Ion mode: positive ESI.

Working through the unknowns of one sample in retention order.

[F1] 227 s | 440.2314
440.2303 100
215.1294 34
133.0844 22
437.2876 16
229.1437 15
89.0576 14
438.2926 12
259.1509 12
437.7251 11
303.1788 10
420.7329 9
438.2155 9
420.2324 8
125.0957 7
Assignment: Unknown.

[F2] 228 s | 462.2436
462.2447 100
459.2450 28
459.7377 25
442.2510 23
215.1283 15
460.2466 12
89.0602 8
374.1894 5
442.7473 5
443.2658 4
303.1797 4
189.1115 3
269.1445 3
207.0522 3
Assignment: Fragments with one fitting formula: 89.0602 C4H9O2+.

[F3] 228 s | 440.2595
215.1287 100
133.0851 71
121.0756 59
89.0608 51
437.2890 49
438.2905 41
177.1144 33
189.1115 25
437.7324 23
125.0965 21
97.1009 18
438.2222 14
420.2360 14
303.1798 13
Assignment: Fragments with one fitting formula: 125.0965 C8H13O+, 121.0756 C7H9N2+, 97.1009 C7H13+.

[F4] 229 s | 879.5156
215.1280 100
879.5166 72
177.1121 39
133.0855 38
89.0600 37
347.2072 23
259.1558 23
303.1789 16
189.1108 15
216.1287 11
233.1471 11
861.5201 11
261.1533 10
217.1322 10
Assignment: Fragments with one fitting formula: 133.0855 C6H13O3+, 89.0600 C4H9O2+.

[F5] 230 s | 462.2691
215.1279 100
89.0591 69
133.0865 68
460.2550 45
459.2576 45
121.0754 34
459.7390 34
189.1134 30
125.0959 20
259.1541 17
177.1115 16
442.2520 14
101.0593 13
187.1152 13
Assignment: Tentative composition C22H40NO9+. This spectrum alone may not be enough to confirm it.
Peak formulas, by exact mass: 89.0591 = C4H9O2+ | 101.0593 = C5H9O2+ | 125.0959 = C8H13O+ | 133.0865 = C6H13O3+ | 177.1115 = C8H17O4+ | 215.1279 = C11H19O4+ | 259.1541 = C13H23O5+

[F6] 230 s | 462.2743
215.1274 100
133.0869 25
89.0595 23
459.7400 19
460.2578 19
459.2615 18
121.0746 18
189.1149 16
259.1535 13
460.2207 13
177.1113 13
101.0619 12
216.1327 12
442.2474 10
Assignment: Fragments with one fitting formula: 89.0595 C4H9O2+.

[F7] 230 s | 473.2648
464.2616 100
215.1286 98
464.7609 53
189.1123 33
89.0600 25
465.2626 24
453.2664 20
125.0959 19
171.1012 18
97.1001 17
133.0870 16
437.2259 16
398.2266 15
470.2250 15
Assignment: Fragments with one fitting formula: 171.1012 C9H15O3+, 125.0959 C8H13O+, 89.0600 C4H9O2+.

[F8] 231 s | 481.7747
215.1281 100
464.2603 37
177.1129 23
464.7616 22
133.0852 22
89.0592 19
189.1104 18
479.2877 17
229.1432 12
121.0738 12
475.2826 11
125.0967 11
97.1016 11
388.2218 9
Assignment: Fragments with one fitting formula: 97.1016 C7H13+, 89.0592 C4H9O2+.

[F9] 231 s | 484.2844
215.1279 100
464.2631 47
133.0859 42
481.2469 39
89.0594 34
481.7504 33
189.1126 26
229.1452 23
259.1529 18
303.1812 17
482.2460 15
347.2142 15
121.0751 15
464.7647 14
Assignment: Fragments with one fitting formula: 133.0859 C6H13O3+, 121.0751 C7H9N2+, 89.0594 C4H9O2+.

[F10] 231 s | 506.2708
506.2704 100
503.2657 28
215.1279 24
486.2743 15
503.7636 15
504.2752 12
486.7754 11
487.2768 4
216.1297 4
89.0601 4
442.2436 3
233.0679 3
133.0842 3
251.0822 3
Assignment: Tentative composition C25H41NNaO8+. This ion alone may not settle the call.

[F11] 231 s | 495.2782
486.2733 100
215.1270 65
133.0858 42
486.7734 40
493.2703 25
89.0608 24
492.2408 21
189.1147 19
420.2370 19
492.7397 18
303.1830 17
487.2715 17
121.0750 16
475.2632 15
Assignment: Tentative composition C23H43O11+. A better scan would help confirm this. Some main peaks are unassigned, so the spectrum may be mixed.

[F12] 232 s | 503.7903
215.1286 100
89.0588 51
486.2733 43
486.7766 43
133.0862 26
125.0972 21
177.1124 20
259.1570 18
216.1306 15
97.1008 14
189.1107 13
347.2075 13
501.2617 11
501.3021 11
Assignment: Fragments with one fitting formula: 133.0862 C6H13O3+, 97.1008 C7H13+, 89.0588 C4H9O2+.

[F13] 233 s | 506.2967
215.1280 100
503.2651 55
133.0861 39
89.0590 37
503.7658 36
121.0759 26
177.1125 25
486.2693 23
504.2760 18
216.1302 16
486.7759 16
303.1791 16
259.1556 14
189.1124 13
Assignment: Fragments with one fitting formula: 133.0861 C6H13O3+, 121.0759 C7H9N2+, 89.0590 C4H9O2+.

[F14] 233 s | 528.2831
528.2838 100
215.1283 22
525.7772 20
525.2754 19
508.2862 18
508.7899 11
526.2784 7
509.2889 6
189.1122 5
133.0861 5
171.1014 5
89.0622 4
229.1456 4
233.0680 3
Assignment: Fragments with one fitting formula: 171.1014 C9H15O3+, 133.0861 C6H13O3+.

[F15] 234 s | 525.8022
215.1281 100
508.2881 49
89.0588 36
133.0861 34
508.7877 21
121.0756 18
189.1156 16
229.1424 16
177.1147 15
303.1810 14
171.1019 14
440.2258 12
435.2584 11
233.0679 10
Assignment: Fragments with one fitting formula: 171.1019 C9H15O3+, 133.0861 C6H13O3+, 121.0756 C7H9N2+.

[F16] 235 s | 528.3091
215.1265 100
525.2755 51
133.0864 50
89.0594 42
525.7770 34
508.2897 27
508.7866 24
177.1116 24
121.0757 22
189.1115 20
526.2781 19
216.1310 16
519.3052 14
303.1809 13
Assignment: Fragments with one fitting formula: 133.0864 C6H13O3+, 121.0757 C7H9N2+, 89.0594 C4H9O2+.

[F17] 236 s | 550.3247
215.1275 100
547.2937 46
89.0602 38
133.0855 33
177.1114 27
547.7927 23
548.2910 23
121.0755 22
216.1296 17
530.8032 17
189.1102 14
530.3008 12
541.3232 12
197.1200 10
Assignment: Fragments with one fitting formula: 133.0855 C6H13O3+, 121.0755 C7H9N2+, 89.0602 C4H9O2+.

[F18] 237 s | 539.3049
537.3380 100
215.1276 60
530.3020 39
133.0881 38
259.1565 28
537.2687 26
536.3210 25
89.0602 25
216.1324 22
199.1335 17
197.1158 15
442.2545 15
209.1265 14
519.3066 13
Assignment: Fragments with one fitting formula: 89.0602 C4H9O2+.

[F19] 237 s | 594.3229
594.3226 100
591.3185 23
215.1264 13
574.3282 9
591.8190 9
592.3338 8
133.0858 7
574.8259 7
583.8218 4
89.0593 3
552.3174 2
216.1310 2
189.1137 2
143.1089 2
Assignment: Tentative composition C24H49N3NaO12+. This ion alone may not settle the call.

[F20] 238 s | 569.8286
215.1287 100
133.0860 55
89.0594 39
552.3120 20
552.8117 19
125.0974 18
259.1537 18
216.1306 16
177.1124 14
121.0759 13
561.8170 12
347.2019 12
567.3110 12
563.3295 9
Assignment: Fragments with one fitting formula: 133.0860 C6H13O3+, 121.0759 C7H9N2+, 89.0594 C4H9O2+.

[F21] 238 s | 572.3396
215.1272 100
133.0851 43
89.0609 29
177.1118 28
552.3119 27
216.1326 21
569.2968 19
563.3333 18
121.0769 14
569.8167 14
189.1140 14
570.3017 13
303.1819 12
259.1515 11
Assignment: Tentatively [N-]=[N+]=NCCOCCOCCOCCOCCOCCOCCOCCOCCOCCOCCOCCO (C24H49N3O12, [M+H]+). A better scan would help confirm this.
Peak formulas, by exact mass: 133.0851 = C6H13O3+ | 177.1118 = C8H17O4+ | 189.1140 = C12H15NO+• | 215.1272 = C11H19O4+ | 303.1819 = C18H25NO3+•
Chance of each structure for C24H49N3O12 [M+H]+: [N-]=[N+]=NCCOCCOCCOCCOCCOCCOCCOCCOCCOCCOCCOCCO, p=0.68 | not listed, p=0.32

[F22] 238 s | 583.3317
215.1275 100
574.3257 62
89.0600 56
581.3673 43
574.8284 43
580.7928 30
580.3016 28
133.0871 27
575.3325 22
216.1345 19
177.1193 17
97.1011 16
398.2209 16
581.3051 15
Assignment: Tentative composition C27H51O13+. Some main peaks are unassigned, so the spectrum may be mixed.

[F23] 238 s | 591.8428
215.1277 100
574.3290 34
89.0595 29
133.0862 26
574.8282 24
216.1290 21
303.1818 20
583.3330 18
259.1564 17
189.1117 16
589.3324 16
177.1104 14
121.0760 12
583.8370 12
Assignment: Fragments with one fitting formula: 133.0862 C6H13O3+, 121.0760 C7H9N2+, 89.0595 C4H9O2+.

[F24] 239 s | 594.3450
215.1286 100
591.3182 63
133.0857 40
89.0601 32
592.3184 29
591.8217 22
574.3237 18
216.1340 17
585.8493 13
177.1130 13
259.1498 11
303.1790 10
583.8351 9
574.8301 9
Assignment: Fragments with one fitting formula: 133.0857 C6H13O3+, 89.0601 C4H9O2+.

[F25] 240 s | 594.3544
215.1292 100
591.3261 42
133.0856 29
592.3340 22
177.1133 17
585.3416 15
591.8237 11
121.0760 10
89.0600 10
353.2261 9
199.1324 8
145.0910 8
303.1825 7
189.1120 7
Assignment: Fragments with one fitting formula: 133.0856 C6H13O3+, 121.0760 C7H9N2+, 89.0600 C4H9O2+.

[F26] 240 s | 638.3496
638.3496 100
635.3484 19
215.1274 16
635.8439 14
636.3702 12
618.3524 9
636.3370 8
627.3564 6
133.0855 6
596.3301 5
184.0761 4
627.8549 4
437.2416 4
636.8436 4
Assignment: Fragments with one fitting formula: 133.0855 C6H13O3+.

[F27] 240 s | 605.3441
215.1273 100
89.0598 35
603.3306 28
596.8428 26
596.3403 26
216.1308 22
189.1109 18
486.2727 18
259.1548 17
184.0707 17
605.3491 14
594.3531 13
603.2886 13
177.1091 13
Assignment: Fragments with one fitting formula: 89.0598 C4H9O2+.

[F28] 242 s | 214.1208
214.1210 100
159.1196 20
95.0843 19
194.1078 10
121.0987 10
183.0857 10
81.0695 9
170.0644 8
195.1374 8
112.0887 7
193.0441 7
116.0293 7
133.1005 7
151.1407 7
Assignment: Tentative composition C12H17NNaO+. This ion alone may not settle the call.

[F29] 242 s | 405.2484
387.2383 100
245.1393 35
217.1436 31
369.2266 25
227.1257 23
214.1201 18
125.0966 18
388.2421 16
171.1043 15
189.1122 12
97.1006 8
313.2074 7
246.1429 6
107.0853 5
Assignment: Tentative composition C20H37O8+.
Peak formulas, by exact mass: 97.1006 = C7H13+ | 107.0853 = C8H11+ | 125.0966 = C8H13O+ | 189.1122 = C9H17O4+ | 217.1436 = C11H21O4+ | 369.2266 = C20H33O6+ (loss of 2 H2O) | 387.2383 = C20H35O7+ (loss of H2O)
